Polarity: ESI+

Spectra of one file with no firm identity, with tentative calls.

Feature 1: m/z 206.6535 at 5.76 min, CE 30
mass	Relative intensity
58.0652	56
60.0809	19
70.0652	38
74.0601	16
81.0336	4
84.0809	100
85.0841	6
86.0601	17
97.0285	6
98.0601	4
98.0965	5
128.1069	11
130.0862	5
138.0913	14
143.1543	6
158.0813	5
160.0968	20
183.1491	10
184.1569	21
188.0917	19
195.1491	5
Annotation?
Unassigned.

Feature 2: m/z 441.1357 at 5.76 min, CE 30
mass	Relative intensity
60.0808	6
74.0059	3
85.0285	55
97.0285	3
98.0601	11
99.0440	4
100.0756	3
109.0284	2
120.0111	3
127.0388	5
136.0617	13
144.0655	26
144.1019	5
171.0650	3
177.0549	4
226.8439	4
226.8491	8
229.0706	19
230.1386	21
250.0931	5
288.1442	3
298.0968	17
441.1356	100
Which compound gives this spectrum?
Low-mass fragments fit 171.0650 C8H11O4+, 144.1019 C7H14NO2+, 144.0655 C6H10NO3+, 136.0617 C5H6N5+, 127.0388 C6H7O3+, 100.0756 C5H10NO+, 99.0440 C5H7O2+, 98.0601 C5H8NO+, 85.0285 C4H5O2+, 60.0808 C3H10N+.

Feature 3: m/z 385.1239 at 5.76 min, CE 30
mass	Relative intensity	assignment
70.0652	9	C4H8N+
150.0551	5	C8H8NO2+
209.0920	100	C10H13N2O3+
213.1234	5	C10H17N2O3+
385.1243	16	C16H21N2O9+ precursor
Identity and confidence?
Best ion formula, uncertain: C16H21N2O9+. (p = 0.71)

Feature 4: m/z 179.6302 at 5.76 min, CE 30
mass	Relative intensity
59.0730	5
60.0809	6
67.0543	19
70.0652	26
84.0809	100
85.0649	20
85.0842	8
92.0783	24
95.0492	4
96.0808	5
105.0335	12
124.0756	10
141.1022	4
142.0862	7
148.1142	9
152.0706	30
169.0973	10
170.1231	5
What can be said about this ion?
No confident match or formula.

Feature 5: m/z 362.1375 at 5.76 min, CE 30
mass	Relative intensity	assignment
60.0809	13	C3H10N+
127.0324	100	C5H7N2S+
186.1058	74	C8H16N3S+
226.8438	9
226.8459	10
226.8508	5
226.8556	8
230.0958	78	C9H16N3O2S+
318.1483	36	C13H24N3O4S+ loss of CO2
362.1390	35	C14H24N3O6S+ precursor
Best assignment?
Best ion formula, uncertain: C14H24N3O6S+. (p = 0.78)

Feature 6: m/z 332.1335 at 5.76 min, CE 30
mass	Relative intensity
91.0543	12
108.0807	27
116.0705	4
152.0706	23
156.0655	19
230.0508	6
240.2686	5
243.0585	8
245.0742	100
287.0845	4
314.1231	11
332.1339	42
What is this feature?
Precursor loses H2O to 314.1231, C6H12O6 to 152.0706. Low-mass fragments fit 156.0655 C7H10NO3+, 152.0706 C8H10NO2+, 108.0807 C7H10N+, 91.0543 C7H7+.

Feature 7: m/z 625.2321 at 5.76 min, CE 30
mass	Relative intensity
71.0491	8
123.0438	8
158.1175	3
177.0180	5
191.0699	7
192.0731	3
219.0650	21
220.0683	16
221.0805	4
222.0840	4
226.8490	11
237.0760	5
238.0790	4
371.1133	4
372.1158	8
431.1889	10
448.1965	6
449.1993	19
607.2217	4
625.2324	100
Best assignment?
Composition C29H38NO14+; not identified further. The selected precursor is its M+1 isotope peak.

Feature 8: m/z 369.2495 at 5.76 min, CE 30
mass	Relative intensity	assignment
58.0652	9	C3H8N+
70.0652	1	C4H8N+
84.0808	18	C5H10N+
85.0284	1	C4H5O2+
116.1069	3	C6H14NO+
126.0912	1	C7H12NO+
128.1069	2	C7H14NO+
144.1019	2	C7H14NO2+
150.0912	1	C9H12NO+
193.0970	1	C10H13N2O2+
213.1232	1	C10H17N2O3+
226.8428	1
226.8452	2
226.8495	2
226.8528	1
226.8554	1
240.1704	1	C12H22N3O2+
241.1545	11	C12H21N2O3+
258.1811	1	C12H24N3O3+
296.1969	1	C15H26N3O3+ loss of C3H7NO
324.1917	1	C16H26N3O4+ loss of C2H7N
324.3261	1
369.2495	100	C18H33N4O4+ precursor
Identity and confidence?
Best ion formula, uncertain: C18H33N4O4+. (p = 0.81)
